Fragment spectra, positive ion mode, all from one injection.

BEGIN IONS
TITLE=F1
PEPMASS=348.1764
84.0423 10
84.0793 8
86.0957 36 C5H12N+
106.0506 7 C3H8NO3+
116.0700 10 C5H10NO2+
120.0785 12
126.0545 19 C6H8NO2+
129.1024 13 C6H13N2O+
130.0648 8 C9H8N+
130.0860 8 C6H12NO2+
132.1042 22
136.0771 9
143.1169 6 C7H15N2O+
171.0796 9 C12H11O+
173.1284 13 C8H17N2O2+
183.1127 9 C9H15N2O2+
185.1636 7
187.1071 8 C8H15N2O3+
189.0862 57 C7H13N2O4+
197.1284 10 C10H17N2O2+
201.1240 16 C9H17N2O3+
213.1582 12
216.1008 19 C13H14NO2+
217.0827 100
218.0850 17
219.1341 12 C9H19N2O4+
243.1335 8 C11H19N2O4+
249.1117 7
258.1494 7
312.1589 8
329.1850 15
330.1675 18
341.6935 6
346.1939 20
346.6733 10
348.1750 54 C14H26N3O7+ (precursor)
END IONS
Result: Likely formula C14H25N3O7 ([M+H]+, ion C14H26N3O7+). Estimated probability 0.97. tR 1.7 min.

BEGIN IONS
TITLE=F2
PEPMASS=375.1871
84.0442 46 C4H6NO+
84.0806 29 C5H10N+
86.0956 91 C5H12N+
102.0544 31 C4H8NO2+
110.0698 26
115.0475 19
116.0701 25 C5H10NO2+
120.0803 36 C8H10N+
129.1037 54
132.1024 60 C6H14NO2+
136.0753 27 C8H10NO+
147.0732 18
147.1121 17 C6H15N2O2+
155.0833 21
171.1138 17
173.1254 19
181.0618 26
187.1071 29 C8H15N2O3+
189.1248 28
201.1239 18 C9H17N2O3+
215.1391 31 C10H19N2O3+
216.0957 25
217.0859 21 C13H13O3+
217.1098 22 C13H15NO2+•
226.0809 21
229.1185 19 C10H17N2O4+
244.0915 100 C9H14N3O5+
244.1654 36 C11H22N3O3+
245.0793 19 C12H11N3O3+•
357.1745 36
357.2163 20
358.1656 20
359.1665 25
373.2140 65
373.2745 30
375.1853 87 C15H27N4O7+ (precursor)
END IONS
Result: Tentative composition C15H27N4O7+. Estimated probability 0.53. tR 1.8 min.
Chance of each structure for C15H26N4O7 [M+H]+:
Glu-Asn-Ile, CCC(C)C(NC(=O)C(CC(N)=O)NC(=O)C(N)CCC(=O)O)C(=O)O: 13%
Gln-Asp-Ile, CCC(C)C(NC(=O)C(CC(=O)O)NC(=O)C(N)CCC(N)=O)C(=O)O: 7%
something else: 80%

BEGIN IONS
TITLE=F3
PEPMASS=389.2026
84.0435 22 C4H6NO+
84.0808 15 C5H10N+
86.0963 100 C5H12N+
87.0546 10 C3H7N2O+
102.0550 16 C4H8NO2+
110.0693 9
129.0656 15 C5H9N2O2+
129.1033 15
132.1014 34 C6H14NO2+
136.0776 9
159.0768 24 C6H11N2O3+
167.0810 13 C8H11N2O2+
186.0894 8
187.0742 24
187.1071 13 C8H15N2O3+
195.0777 14
197.1286 14 C10H17N2O2+
203.1012 10
203.1384 52 C9H19N2O3+
212.1023 15 C9H14N3O3+
213.0866 9 C9H13N2O4+
215.1411 18 C13H17N3+•
230.1152 11
240.0957 16
242.1474 10
243.1305 15 C6H19N4O6+
244.1628 9
258.1101 34
272.1599 17 C12H22N3O4+
300.1560 36 C13H22N3O5+ (C3H7NO2 lost)
354.1670 13 C16H24N3O6+ (H2O + NH3 lost)
371.1935 47 C16H27N4O6+ (H2O lost)
372.1722 19
387.2266 27
387.2957 50
389.2027 76 C16H29N4O7+ (precursor)
END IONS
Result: Likely formula C16H28N4O7 ([M+H]+, ion C16H29N4O7+). This scan alone may not settle the call. Estimated probability 0.91. tR 1.8 min.

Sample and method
Organism: Mus musculus
Instrument: maXis
This injection: health: HCC; strain: C57Bl/6; material: feces; extract: ethanol-water (9:1); time: 11 months; method: reverse phase C18, ESI positive, maXis Impact HD; antibiotics: none; treatment: high-fat diet
Dataset: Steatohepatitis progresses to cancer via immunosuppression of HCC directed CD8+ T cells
